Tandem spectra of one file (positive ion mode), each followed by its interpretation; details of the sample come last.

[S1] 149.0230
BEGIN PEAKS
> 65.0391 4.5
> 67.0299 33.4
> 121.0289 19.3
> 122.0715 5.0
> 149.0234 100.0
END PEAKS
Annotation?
Ion formula probably C8H5O3+. May be an in-source fragment. It comes off at 50.4 min.

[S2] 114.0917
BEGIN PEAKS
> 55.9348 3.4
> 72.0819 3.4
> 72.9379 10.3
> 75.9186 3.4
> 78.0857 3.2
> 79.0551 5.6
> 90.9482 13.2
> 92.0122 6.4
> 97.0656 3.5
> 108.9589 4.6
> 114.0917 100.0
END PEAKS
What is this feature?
Ion formula probably C6H12NO+. It comes off at 50.5 min.

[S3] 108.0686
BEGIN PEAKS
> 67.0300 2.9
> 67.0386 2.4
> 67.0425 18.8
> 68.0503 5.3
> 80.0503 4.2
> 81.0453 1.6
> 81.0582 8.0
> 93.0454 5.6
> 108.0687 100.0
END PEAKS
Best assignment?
Losses from the precursor: HCN to 81.0582. Fragments with one fitting formula: 93.0454 C5H5N2+, 81.0453 C4H5N2+, 80.0503 C5H6N+. It comes off at 50.6 min.

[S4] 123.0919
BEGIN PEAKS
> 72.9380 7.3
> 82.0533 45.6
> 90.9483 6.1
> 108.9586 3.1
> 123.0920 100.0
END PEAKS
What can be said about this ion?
Ranked ion formulas (unconfirmed): C7H11N2+, score 0.29. It comes off at 50.6 min.

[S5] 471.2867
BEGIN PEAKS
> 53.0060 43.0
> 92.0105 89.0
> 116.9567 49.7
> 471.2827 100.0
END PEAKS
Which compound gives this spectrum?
Ion formula C27H44KO4+; adduct and structure open. Another ion of the same compound would help confirm this. It comes off at 53.4 min.

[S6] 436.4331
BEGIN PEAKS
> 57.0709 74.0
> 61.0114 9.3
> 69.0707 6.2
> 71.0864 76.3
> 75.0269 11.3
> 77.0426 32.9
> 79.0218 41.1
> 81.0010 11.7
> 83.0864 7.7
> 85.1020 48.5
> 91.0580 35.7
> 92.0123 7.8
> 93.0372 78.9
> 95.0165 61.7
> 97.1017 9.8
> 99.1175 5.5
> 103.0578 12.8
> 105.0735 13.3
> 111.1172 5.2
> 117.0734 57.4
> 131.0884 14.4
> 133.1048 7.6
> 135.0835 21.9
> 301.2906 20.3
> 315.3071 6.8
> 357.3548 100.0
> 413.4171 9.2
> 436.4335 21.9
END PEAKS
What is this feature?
Fragments with one fitting formula: 111.1172 C8H15+, 99.1175 C7H15+, 97.1017 C7H13+, 85.1020 C6H13+, 83.0864 C6H11+, 69.0707 C5H9+. It comes off at 53.8 min.

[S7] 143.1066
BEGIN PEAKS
> 55.0189 11.9 C3H3O+ loss of C5H12O
> 55.0552 85.7 C4H7+ loss of C4H8O2
> 59.0501 8.7 C3H7O+ loss of C5H8O
> 62.9641 6.1
> 69.0706 8.7 C5H9+ loss of C3H6O2
> 75.9407 8.3
> 81.0707 11.3 C6H9+ loss of C2H6O2
> 83.0864 61.4 C6H11+ loss of C2H4O2
> 97.1017 100.0 C7H13+ loss of CH2O2
> 107.0855 14.3 C8H11+ loss of 2 H2O
> 125.0964 45.6 C8H13O+ loss of H2O
> 143.1064 10.4 C8H15O2+ (precursor)
END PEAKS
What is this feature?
[M+H]+ of C8H14O2; a weak lead is gamma-Octanolactone, CCCCC1CCC(=O)O1 or something close to it. Likely class: Lactones. Estimated probability 0.66. It comes off at 54.9 min.
Possible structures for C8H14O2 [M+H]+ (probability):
  0.49 gamma-Octanolactone, CCCCC1CCC(=O)O1
  0.17 CCCC1CCCC(=O)O1
  0.34 something else

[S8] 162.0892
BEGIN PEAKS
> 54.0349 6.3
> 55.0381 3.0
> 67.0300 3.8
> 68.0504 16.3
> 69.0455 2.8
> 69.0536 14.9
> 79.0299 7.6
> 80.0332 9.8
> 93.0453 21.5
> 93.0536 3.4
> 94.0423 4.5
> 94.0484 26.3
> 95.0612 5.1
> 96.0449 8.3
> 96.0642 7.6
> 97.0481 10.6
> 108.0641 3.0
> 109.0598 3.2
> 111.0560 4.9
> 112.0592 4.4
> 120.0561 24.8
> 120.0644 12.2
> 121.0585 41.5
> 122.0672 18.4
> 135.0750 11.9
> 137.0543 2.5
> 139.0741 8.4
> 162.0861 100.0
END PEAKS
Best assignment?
Fragments with one fitting formula: 120.0561 C6H6N3+, 96.0449 C5H6NO+, 95.0612 C5H7N2+, 93.0453 C5H5N2+, 69.0455 C3H5N2+. It comes off at 55.0 min.

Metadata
Instrument: Q Exactive
Method: iterative inclusion list acquisition
Run type: pooled QC
Title: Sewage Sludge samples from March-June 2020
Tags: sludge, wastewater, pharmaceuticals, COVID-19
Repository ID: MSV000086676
